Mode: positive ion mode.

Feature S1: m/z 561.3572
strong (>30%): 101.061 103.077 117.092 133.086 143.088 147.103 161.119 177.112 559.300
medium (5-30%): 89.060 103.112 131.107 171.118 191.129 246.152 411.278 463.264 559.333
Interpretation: Small ions: 103.112 C6H15O+, 103.077 C5H11O2+, 89.060 C4H9O2+. Often a marker: 89.060 (polyethylene glycol unit); isomers are possible. Observed at 294 s.

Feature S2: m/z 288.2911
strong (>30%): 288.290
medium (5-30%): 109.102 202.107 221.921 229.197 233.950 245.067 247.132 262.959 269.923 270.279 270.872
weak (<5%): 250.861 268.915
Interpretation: Best ion formula, uncertain: C17H38NO2+. Observed at 299 s.

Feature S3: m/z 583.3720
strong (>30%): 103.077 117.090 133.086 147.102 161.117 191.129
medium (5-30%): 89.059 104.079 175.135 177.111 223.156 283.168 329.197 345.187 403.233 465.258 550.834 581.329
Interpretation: Small ions: 89.059 C4H9O2+. Often a marker: 89.059 (polyethylene glycol unit); isomers are possible. Observed at 292 s.

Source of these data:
Source: Homo sapiens
Instrument: maXis
Extract: ethanol-water 1:1
Method: C18 reverse phase, ESI positive, maXis
Material: facial skin swab
Clinical group: healthy
Project: Shiseido skin samples
Tags: skin, beauty products
Repository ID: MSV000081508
